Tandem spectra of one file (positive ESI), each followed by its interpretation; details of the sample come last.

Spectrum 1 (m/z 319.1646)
{"mz": 85.029, "int": 100} "C4H5O2+",
{"mz": 130.065, "int": 87} "C9H8N+",
{"mz": 319.163, "int": 48} "C17H23N2O4+ (precursor)",
{"mz": 176.070, "int": 41} "C10H10NO2+",
{"mz": 60.081, "int": 23} "C3H10N+",
{"mz": 260.091, "int": 14} "C14H14NO4+ (C3H9N lost)",
{"mz": 144.101, "int": 8} "C7H14NO2+",
{"mz": 131.069, "int": 2}
ID: [M+H]+ of C17H22N2O4; best candidate, uncertain: C[N+](C)(C)CC(CC(=O)[O-])OC(=O)Cc1c[nH]c2ccccc12. Likely class: Indoles and derivatives.
Possible structures for C17H22N2O4 [M+H]+ (probability): C[N+](C)(C)CC(CC(=O)[O-])OC(=O)Cc1c[nH]c2ccccc12: 0.62; something else: 0.38

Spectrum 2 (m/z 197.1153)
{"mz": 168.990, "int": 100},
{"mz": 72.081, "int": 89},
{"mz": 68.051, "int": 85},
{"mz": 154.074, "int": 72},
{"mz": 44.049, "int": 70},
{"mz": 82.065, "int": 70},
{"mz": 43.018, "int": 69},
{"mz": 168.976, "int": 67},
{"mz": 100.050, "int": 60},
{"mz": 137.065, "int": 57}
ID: Small ions: 100.050 C3H6N3O+, 72.081 C4H10N+, 44.049 C2H6N+, 43.018 C2H3O+. No formula scored well. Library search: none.

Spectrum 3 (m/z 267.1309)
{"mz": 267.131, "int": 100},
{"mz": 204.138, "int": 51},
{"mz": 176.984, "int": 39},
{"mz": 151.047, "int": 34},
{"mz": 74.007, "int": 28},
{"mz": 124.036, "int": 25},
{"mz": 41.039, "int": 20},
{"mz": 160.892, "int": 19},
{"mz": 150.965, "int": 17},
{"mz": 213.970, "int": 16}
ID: Small ions: 41.039 C3H5+. No formula scored well. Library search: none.

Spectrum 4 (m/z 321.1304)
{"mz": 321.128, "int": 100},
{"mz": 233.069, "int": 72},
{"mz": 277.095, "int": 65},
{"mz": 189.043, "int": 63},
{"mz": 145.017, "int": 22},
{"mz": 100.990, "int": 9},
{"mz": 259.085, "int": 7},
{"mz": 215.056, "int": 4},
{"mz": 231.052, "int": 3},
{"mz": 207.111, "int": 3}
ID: Ion formula probably C12H26KO7+. Another ion of the same compound would help confirm this. Much of the strong signal is not assigned to this ion.

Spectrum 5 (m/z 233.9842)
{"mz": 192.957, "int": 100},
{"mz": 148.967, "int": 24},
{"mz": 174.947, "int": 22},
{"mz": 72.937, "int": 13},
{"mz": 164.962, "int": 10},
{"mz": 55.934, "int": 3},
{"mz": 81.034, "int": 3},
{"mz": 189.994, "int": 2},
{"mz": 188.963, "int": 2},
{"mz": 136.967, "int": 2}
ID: Reads as inorganic or metal-containing ion.

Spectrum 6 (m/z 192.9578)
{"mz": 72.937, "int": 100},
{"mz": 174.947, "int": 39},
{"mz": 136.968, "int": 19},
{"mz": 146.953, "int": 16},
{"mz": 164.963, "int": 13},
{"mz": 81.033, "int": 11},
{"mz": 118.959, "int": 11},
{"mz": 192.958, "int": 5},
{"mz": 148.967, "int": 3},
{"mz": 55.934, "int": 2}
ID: Reads as inorganic or metal-containing ion.

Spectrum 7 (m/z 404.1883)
{"mz": 289.161, "int": 100} "C10H21N6O4+",
{"mz": 404.187, "int": 55} "C14H26N7O7+ (precursor)",
{"mz": 175.119, "int": 24} "C6H15N4O2+",
{"mz": 272.133, "int": 16},
{"mz": 70.065, "int": 8} "C4H8N+",
{"mz": 230.077, "int": 7} "C8H12N3O5+",
{"mz": 387.162, "int": 6} "C14H23N6O7+ (NH3 lost)",
{"mz": 158.090, "int": 6},
{"mz": 290.162, "int": 6},
{"mz": 213.084, "int": 4}
ID: Tentatively Asp-Asn-Arg, NC(=O)CC(NC(=O)C(N)CC(=O)O)C(=O)NC(CCCN=C(N)N)C(=O)O or a related isomer (C14H25N7O7, [M+H]+).
Possible structures for C14H25N7O7 [M+H]+ (probability): Asp-Asn-Arg, NC(=O)CC(NC(=O)C(N)CC(=O)O)C(=O)NC(CCCN=C(N)N)C(=O)O: 0.51; something else: 0.49

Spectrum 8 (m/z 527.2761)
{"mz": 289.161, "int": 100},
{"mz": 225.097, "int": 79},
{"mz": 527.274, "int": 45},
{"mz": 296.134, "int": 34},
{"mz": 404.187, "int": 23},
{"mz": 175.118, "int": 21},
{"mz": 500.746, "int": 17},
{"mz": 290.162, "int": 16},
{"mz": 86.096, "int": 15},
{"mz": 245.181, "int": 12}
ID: Small ions: 86.096 C5H12N+. No formula scored well. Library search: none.

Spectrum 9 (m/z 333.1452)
{"mz": 160.076, "int": 100} "C10H10NO+",
{"mz": 287.136, "int": 97},
{"mz": 157.076, "int": 84} "C10H9N2+",
{"mz": 175.084, "int": 70},
{"mz": 241.134, "int": 37},
{"mz": 130.064, "int": 35} "C9H8N+",
{"mz": 188.092, "int": 33} "C8H14NO4+",
{"mz": 186.053, "int": 28} "C8H10O5+•",
{"mz": 333.142, "int": 27} "C17H21N2O5+ (precursor)",
{"mz": 142.087, "int": 25} "C7H12NO2+"
ID: Likely formula C17H20N2O5 ([M+H]+, ion C17H21N2O5+).
Possible structures for C17H20N2O5 [M+H]+ (probability): CC(C)CC1(C(=O)O)NC(C(=O)O)CC12C(=O)Nc1ccccc12 (in silico): 0.12; something else: 0.88

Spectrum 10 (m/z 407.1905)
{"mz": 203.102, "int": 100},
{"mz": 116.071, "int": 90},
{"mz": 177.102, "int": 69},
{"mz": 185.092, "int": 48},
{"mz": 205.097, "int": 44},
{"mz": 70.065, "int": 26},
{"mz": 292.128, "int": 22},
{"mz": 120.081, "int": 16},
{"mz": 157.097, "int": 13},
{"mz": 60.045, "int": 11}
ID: Small ions: 157.097 C7H13N2O2+, 120.081 C8H10N+, 116.071 C5H10NO2+, 70.065 C4H8N+, 60.045 C2H6NO+. No formula scored well. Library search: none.

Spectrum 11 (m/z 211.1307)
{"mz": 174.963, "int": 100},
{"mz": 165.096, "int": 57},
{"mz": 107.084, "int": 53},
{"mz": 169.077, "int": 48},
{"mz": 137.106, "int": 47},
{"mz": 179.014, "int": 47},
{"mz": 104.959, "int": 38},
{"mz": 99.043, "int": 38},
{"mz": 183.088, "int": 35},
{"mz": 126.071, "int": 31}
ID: Small ions: 137.106 C8H13N2+. No formula scored well. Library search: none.

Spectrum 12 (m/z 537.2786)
{"mz": 296.135, "int": 100} "C12H18N5O4+",
{"mz": 225.098, "int": 95} "C9H13N4O3+",
{"mz": 537.277, "int": 84} "C23H37N8O7+ (precursor)",
{"mz": 409.219, "int": 65} "C18H29N6O5+",
{"mz": 426.245, "int": 27} "C18H32N7O5+",
{"mz": 519.266, "int": 12} "C23H35N8O6+ (H2O lost)",
{"mz": 381.226, "int": 11},
{"mz": 509.280, "int": 10} "C22H37N8O6+ (CO lost)",
{"mz": 197.101, "int": 10} "C7H17O6+",
{"mz": 278.125, "int": 9}
ID: Likely formula C23H36N8O7 ([M+H]+, ion C23H37N8O7+).

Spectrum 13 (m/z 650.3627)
{"mz": 650.359, "int": 100} "C29H48N9O8+ (precursor)",
{"mz": 537.276, "int": 22} "C23H37N8O7+",
{"mz": 632.350, "int": 16} "C29H46N9O7+ (H2O lost)",
{"mz": 622.365, "int": 10} "C28H48N9O7+ (CO lost)",
{"mz": 225.098, "int": 10} "C9H13N4O3+",
{"mz": 296.134, "int": 9},
{"mz": 633.339, "int": 6},
{"mz": 409.217, "int": 6},
{"mz": 538.277, "int": 5},
{"mz": 519.264, "int": 4} "C23H35N8O6+"
ID: Ion formula probably C29H48N9O8+. Likely class: Carboxylic acids and derivatives.

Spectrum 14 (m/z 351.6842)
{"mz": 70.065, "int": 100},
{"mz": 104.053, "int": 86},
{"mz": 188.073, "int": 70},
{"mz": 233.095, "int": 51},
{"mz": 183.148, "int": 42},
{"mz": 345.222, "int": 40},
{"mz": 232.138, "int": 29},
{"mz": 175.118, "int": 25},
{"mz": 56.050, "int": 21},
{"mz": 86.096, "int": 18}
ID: Small ions: 86.096 C5H12N+, 70.065 C4H8N+, 56.050 C3H6N+. No formula scored well. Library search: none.

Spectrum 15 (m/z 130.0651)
{"mz": 130.065, "int": 100} "C9H8N+ (precursor)",
{"mz": 56.943, "int": 24},
{"mz": 103.054, "int": 24} "C8H7+ (HCN lost)",
{"mz": 77.039, "int": 20} "C6H5+ (C3H3N lost)",
{"mz": 55.935, "int": 3},
{"mz": 102.047, "int": 3} "C8H6+•",
{"mz": 97.968, "int": 3},
{"mz": 128.050, "int": 2},
{"mz": 72.937, "int": 2},
{"mz": 71.930, "int": 2}
ID: Composition C9H8N+; not identified further. Possibly formed in the source.

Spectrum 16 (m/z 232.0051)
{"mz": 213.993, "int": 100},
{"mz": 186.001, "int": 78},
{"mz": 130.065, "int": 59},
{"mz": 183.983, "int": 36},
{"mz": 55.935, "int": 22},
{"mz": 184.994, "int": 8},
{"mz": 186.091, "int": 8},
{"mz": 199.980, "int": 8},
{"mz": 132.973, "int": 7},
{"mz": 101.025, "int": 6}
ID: Precursor loses H2O to 213.993. No formula scored well. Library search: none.

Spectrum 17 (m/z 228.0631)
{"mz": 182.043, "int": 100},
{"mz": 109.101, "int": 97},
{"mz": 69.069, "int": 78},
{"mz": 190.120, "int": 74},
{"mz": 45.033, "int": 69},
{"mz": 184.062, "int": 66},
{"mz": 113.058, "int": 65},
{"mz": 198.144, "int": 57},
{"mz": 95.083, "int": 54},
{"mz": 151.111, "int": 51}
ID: Small ions: 69.069 C5H9+, 45.033 C2H5O+. No formula scored well. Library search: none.

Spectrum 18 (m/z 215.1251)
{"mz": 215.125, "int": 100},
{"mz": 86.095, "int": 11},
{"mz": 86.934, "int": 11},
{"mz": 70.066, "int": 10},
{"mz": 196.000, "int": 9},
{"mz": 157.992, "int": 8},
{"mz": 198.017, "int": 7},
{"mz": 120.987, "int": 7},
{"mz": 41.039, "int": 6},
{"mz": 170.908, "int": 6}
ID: No formula scored well. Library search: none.

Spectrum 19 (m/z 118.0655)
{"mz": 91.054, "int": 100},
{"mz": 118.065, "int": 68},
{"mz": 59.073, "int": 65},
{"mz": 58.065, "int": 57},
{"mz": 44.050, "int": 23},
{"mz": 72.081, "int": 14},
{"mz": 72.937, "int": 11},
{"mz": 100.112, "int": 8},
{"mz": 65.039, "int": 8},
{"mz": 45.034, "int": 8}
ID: Ion formula probably C8H8N+. This spectrum alone may not be enough to confirm it.

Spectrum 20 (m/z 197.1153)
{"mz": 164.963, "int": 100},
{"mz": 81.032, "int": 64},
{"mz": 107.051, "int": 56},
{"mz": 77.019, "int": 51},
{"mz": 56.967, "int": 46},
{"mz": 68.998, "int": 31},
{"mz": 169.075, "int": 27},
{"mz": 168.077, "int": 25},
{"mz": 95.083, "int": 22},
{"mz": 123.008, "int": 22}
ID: No formula scored well. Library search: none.

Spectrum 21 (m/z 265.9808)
{"mz": 223.970, "int": 100} "C9H7BrNO+ (C2H2O lost)",
{"mz": 117.057, "int": 56} "C8H7N+•",
{"mz": 143.073, "int": 28} "C10H9N+•",
{"mz": 265.980, "int": 10} "C11H9BrNO2+ (precursor)",
{"mz": 169.052, "int": 8},
{"mz": 145.053, "int": 8},
{"mz": 195.975, "int": 7} "C8H7BrN+ (C3H2O2 lost)",
{"mz": 187.063, "int": 3},
{"mz": 144.042, "int": 3},
{"mz": 141.056, "int": 3}
ID: Likely formula C11H8BrNO2 ([M+H]+, ion C11H9BrNO2+).

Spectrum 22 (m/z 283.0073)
{"mz": 223.969, "int": 100} "C9H7BrNO+ (C2H5NO lost)",
{"mz": 265.980, "int": 43} "C11H9BrNO2+ (NH3 lost)",
{"mz": 117.057, "int": 22} "C8H7N+•",
{"mz": 143.073, "int": 16} "C10H9N+•",
{"mz": 209.992, "int": 6} "C9H9BrN+ (C2H3NO2 lost)",
{"mz": 237.000, "int": 5},
{"mz": 158.083, "int": 4},
{"mz": 145.052, "int": 4},
{"mz": 224.972, "int": 3},
{"mz": 187.064, "int": 3}
ID: Tentatively 5-Bromo-tryptophan, NC(Cc1c[nH]c2ccc(Br)cc12)C(=O)O or a related isomer (C11H11BrN2O2, [M+H]+). Likely class: Indoles and derivatives.
Possible structures for C11H11BrN2O2 [M+H]+ (probability): 5-Bromo-tryptophan, NC(Cc1c[nH]c2ccc(Br)cc12)C(=O)O: 0.22; 2-amino-3-(6-bromo-1H-indol-3-yl)propanoic acid, NC(Cc1c[nH]c2cc(Br)ccc12)C(=O)O: 0.18; something else: 0.60

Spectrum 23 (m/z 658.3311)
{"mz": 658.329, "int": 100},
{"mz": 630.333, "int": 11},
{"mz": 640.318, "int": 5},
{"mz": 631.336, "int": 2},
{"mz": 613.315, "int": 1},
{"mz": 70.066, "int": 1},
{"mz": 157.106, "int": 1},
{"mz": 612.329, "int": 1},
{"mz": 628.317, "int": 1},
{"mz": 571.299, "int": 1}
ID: Precursor loses H2O to 640.318, CO to 630.333. No formula scored well. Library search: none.

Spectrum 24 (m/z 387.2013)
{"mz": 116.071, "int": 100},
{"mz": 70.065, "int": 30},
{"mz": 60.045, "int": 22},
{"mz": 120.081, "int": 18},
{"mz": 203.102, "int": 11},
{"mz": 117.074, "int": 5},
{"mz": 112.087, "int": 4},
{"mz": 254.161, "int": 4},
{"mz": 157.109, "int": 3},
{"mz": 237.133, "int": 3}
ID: Small ions: 120.081 C8H10N+, 116.071 C5H10NO2+, 70.065 C4H8N+, 60.045 C2H6NO+. No formula scored well. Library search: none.

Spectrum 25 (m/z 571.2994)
{"mz": 571.298, "int": 100} "C27H39N8O6+ (precursor)",
{"mz": 543.303, "int": 33} "C26H39N8O5+ (CO lost)",
{"mz": 544.303, "int": 8},
{"mz": 157.108, "int": 6} "C6H13N4O+",
{"mz": 424.226, "int": 2},
{"mz": 387.199, "int": 2} "C15H27N6O6+",
{"mz": 112.087, "int": 2} "C5H10N3+",
{"mz": 70.065, "int": 2} "C4H8N+",
{"mz": 408.232, "int": 1},
{"mz": 268.125, "int": 1}
ID: Ion formula probably C27H39N8O6+. Likely class: Carboxylic acids and derivatives.
Possible structures for C27H38N8O6 [M+H]+ (probability): N=C(N)NCCCC1NC(=O)C2CCCN2C(=O)CNC(=O)C2CC(O)CN2C(=O)C(Cc2ccccc2)NC1=O (in silico): 0.05; N=C(N)NCCCC1NC(=O)C2CCCN2C(=O)C(Cc2ccc(O)cc2)NC(=O)CNC(=O)C2CCCN2C1=O (in silico): 0.05; something else: 0.90

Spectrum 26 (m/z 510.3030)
{"mz": 510.303, "int": 100} "C23H40N7O6+ (precursor)",
{"mz": 251.149, "int": 64},
{"mz": 223.154, "int": 27},
{"mz": 110.071, "int": 25} "C5H8N3+",
{"mz": 421.255, "int": 15} "C20H33N6O4+ (C3H7NO2 lost)",
{"mz": 308.171, "int": 10} "C14H22N5O3+",
{"mz": 492.291, "int": 9} "C23H38N7O5+ (H2O lost)",
{"mz": 86.096, "int": 7} "C5H12N+",
{"mz": 393.259, "int": 6} "C19H33N6O3+",
{"mz": 290.160, "int": 6}
ID: Tentatively CC(C)CC(NC(=O)CNC(=O)C(CC(C)C)NC(=O)C(N)Cc1cnc[nH]1)C(=O)NC(C)C(=O)O or a related isomer (C23H39N7O6, [M+H]+). Likely class: Polypeptides.
Possible structures for C23H39N7O6 [M+H]+ (probability): CC(C)CC(NC(=O)CNC(=O)C(CC(C)C)NC(=O)C(N)Cc1cnc[nH]1)C(=O)NC(C)C(=O)O: 0.32; CCC(C)C(NC(=O)C(N)Cc1cnc[nH]1)C(=O)NCC(=O)NC(CC(C)C)C(=O)NC(C)C(=O)O (in silico): 0.03; something else: 0.65

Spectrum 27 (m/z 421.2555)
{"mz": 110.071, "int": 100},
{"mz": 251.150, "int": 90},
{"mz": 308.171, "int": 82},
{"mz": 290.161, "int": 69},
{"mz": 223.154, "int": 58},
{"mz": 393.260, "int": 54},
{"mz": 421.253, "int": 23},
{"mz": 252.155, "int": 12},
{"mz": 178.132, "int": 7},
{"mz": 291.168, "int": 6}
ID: Precursor loses CO to 393.260. Tentative formulas, best first: C20H33N6O4+ (score 0.59, explains 87%). The first would be C20H32N6O4 as [M+H]+. Assuming C20H33N6O4+: assigned ions: 393.260 C19H33N6O3+, 308.171 C14H22N5O3+, 290.161 C14H20N5O2+, 251.150 C12H19N4O2+, 223.154 C11H19N4O+, 110.071 C5H8N3+. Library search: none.

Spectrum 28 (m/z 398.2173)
{"mz": 222.184, "int": 100} "C14H24NO+",
{"mz": 398.215, "int": 14} "C20H32NO7+ (precursor)",
{"mz": 223.186, "int": 12},
{"mz": 107.048, "int": 5} "C7H7O+"
ID: Tentatively Tapentadol-beta-d-glucuronide, CCC(c1cccc(OC2OC(C(=O)O)C(O)C(O)C2O)c1)C(C)CN(C)C or a related isomer (C20H31NO7, [M+H]+). Likely class: Organooxygen compounds.
Possible structures for C20H31NO7 [M+H]+ (probability): Tapentadol-beta-d-glucuronide, CCC(c1cccc(OC2OC(C(=O)O)C(O)C(O)C2O)c1)C(C)CN(C)C: 0.59; something else: 0.41

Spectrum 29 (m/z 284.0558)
{"mz": 205.070, "int": 100} "C9H10F3NO+•",
{"mz": 136.075, "int": 50} "C8H10NO+",
{"mz": 284.055, "int": 31} "C10H13F3NO3S+ (precursor)",
{"mz": 220.057, "int": 9} "C9H9F3NO2+ (CH4OS lost)",
{"mz": 107.073, "int": 5},
{"mz": 81.070, "int": 2}
ID: [M+H]+ of C10H12F3NO3S; best candidate, uncertain: Cc1c(OCC(F)(F)F)ccnc1CS(C)(=O)=O. Likely class: Pyridines and derivatives.
Possible structures for C10H12F3NO3S [M+H]+ (probability): Cc1c(OCC(F)(F)F)ccnc1CS(C)(=O)=O: 0.56; Cc1c(OCC(F)(F)F)ccnc1CS(=O)CO: 0.08; something else: 0.36

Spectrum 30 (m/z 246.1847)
{"mz": 58.066, "int": 100} "C3H8N+",
{"mz": 107.050, "int": 21} "C7H7O+",
{"mz": 172.861, "int": 13},
{"mz": 133.064, "int": 12} "C9H9O+",
{"mz": 201.127, "int": 8} "C14H17O+ (C2H7N lost)",
{"mz": 176.069, "int": 4},
{"mz": 72.080, "int": 4},
{"mz": 142.084, "int": 4},
{"mz": 97.989, "int": 4},
{"mz": 81.068, "int": 3}
ID: Composition C16H24NO+; not identified further. A better scan would help confirm this.

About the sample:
Sample origin: Homo sapiens
Acquired on: 6545 Q-TOF LC/MS
Study: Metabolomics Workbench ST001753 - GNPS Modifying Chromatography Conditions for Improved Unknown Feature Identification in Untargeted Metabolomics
Tags: GNPS
Repository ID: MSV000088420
